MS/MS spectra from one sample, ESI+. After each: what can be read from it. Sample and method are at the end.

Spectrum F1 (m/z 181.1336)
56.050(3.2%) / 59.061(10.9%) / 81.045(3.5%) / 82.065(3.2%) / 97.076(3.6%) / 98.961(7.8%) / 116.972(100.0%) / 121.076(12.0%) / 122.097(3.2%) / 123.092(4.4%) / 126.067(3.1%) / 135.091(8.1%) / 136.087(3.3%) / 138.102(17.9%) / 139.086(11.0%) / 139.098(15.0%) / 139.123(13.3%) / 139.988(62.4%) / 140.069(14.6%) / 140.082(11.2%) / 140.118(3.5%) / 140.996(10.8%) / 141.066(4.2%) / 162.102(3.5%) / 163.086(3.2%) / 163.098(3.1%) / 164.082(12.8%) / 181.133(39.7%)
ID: Ion formula probably C10H17N2O+. The call may need more than this one scan. Some main peaks are unassigned, so the spectrum may be mixed. Elutes at 470 s.

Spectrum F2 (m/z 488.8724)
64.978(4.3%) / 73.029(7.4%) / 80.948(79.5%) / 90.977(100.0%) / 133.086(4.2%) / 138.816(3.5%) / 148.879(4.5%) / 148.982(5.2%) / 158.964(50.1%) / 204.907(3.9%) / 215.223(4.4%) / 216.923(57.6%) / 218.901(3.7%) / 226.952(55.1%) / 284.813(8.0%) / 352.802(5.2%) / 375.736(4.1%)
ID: Likely inorganic or metal-containing ion. Confidence 0.80. Elutes at 462 s.

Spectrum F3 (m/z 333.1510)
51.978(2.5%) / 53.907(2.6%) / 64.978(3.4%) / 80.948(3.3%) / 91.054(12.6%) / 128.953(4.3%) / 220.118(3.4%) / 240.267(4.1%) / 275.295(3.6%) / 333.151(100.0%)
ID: Ion formula C13H26NaO8+; adduct and structure open. This ion alone may not settle the call. Elutes at 469 s.

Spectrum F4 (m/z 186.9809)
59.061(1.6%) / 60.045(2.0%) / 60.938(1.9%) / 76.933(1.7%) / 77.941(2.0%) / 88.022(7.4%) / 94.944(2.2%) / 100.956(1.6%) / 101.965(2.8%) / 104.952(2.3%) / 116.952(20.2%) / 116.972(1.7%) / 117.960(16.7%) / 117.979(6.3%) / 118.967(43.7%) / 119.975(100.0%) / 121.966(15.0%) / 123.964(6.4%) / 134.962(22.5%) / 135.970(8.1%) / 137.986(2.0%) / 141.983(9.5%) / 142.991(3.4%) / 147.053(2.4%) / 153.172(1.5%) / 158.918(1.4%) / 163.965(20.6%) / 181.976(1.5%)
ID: Likely inorganic or metal-containing ion. Confidence 0.80. Elutes at 463 s.

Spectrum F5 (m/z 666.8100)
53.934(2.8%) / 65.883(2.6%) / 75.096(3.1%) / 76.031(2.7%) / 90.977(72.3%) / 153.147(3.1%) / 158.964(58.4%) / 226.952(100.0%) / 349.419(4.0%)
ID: Likely inorganic or metal-containing ion. Confidence 0.80. Elutes at 467 s.

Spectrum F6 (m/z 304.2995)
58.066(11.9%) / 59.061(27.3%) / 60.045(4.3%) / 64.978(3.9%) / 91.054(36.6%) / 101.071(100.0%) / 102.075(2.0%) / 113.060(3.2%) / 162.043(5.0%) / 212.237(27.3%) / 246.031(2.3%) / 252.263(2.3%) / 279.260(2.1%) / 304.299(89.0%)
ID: Ion formula C21H38N+; adduct and structure open. Elutes at 462 s.

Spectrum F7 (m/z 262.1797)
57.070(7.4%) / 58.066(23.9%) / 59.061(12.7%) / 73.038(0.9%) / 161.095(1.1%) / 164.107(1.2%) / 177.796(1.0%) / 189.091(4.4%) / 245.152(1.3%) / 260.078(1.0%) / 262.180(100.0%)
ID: Ion formula C16H24NO2+; adduct and structure open. A better scan would help confirm this. Confidence 0.93. Elutes at 468 s.
Fragment ions: m/z 262.180 precursor; m/z 245.152 C16H21O2+ loss of NH3; m/z 189.091 C12H13O2+ loss of C4H11N; m/z 164.107 C10H14NO+ loss of C6H10O; m/z 161.095 C11H13O+; m/z 58.066 C3H8N+; m/z 57.070 C4H9+

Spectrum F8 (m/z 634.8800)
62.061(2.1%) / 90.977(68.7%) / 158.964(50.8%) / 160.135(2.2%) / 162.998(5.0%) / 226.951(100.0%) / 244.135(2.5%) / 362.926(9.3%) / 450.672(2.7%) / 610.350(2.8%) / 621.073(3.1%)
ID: Likely inorganic or metal-containing ion. Confidence 0.80. Elutes at 465 s.

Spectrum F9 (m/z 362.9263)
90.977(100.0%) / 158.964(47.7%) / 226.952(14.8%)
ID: Reads as salt cluster ion (C5H5O10Na6+). Confidence 0.94. Elutes at 464 s.

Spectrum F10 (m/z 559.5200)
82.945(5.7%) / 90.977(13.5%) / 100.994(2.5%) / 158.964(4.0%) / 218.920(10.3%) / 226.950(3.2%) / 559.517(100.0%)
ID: Likely inorganic or metal-containing ion. Confidence 0.80. Elutes at 468 s.

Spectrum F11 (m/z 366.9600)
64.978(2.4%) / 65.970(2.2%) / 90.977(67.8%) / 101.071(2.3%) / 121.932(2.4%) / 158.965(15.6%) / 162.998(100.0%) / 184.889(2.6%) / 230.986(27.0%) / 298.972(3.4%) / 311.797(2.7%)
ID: Likely inorganic or metal-containing ion. Confidence 0.80. Elutes at 466 s.

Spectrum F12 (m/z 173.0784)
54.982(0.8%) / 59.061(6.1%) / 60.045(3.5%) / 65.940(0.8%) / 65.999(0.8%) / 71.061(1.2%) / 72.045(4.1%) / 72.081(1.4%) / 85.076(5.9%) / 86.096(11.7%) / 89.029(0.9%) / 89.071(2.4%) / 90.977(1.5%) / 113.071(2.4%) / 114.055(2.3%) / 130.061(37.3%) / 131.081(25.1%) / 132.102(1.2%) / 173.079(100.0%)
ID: Small ions: 131.081 C5H11N2O2+, 114.055 C5H8NO2+, 113.071 C5H9N2O+. Formula: undetermined. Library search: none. Elutes at 470 s.

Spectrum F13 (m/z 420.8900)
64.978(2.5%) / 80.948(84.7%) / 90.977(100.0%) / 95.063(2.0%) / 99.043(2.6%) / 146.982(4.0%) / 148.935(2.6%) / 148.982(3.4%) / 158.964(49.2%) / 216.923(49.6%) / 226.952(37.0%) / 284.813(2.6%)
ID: Likely inorganic or metal-containing ion. Confidence 0.80. Elutes at 467 s.

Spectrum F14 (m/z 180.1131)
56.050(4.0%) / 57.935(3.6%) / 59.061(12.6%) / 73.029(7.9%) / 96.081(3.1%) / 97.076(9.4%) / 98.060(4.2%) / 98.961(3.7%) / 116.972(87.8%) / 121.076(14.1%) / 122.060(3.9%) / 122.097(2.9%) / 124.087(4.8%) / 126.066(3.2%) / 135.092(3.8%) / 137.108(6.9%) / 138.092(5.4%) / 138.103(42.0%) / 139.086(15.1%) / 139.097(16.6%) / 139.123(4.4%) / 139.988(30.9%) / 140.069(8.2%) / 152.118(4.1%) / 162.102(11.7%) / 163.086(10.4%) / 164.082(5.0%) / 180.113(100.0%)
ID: Ion C9H14N3O+, likely [M+H]+ of C9H13N3O; structure open. Elutes at 461 s.

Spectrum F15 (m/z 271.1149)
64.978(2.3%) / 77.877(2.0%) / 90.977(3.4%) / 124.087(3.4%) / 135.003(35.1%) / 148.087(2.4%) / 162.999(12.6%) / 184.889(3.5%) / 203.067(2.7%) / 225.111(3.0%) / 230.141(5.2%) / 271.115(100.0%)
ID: Likely inorganic or metal-containing ion. A better scan would help confirm this. Confidence 0.77. Elutes at 468 s.

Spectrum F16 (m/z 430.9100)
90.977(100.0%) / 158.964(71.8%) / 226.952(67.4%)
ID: Likely inorganic or metal-containing ion. Confidence 0.80. Elutes at 470 s.

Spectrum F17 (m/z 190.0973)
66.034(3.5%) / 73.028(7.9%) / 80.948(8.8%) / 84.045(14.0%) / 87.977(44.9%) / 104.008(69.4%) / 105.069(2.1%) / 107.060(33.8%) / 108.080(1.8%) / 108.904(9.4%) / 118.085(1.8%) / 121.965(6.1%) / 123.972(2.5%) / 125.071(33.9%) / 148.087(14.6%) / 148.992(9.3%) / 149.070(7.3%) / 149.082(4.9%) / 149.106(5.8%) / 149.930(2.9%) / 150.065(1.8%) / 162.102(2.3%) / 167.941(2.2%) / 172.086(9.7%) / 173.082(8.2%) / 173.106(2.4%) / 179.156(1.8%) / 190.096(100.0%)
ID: Ion formula probably C10H12N3O+. Elutes at 470 s.

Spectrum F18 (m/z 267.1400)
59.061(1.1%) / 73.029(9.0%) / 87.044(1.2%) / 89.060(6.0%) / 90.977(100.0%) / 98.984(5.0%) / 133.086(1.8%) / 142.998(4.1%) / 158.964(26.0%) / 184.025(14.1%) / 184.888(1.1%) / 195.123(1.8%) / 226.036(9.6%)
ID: Small ions: 89.060 C4H9O2+, 73.029 C3H5O2+. Formula: undetermined. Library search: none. Elutes at 463 s.

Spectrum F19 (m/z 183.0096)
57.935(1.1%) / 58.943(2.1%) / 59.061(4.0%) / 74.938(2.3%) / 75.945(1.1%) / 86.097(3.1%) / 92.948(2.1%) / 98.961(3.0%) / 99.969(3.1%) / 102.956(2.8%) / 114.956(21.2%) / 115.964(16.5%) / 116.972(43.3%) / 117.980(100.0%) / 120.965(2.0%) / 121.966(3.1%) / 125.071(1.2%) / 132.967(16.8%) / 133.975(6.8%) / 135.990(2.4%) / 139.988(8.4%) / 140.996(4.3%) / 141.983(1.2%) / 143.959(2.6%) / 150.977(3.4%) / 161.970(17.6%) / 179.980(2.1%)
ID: Likely inorganic or metal-containing ion. Confidence 0.80. Elutes at 460 s.

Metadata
Source given for the study: environmental samples
Acquired on: Q Exactive
Preparation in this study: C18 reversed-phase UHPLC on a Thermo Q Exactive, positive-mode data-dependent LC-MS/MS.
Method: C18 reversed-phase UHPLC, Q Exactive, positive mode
Title: EMP 500 Metabolomics
Accession: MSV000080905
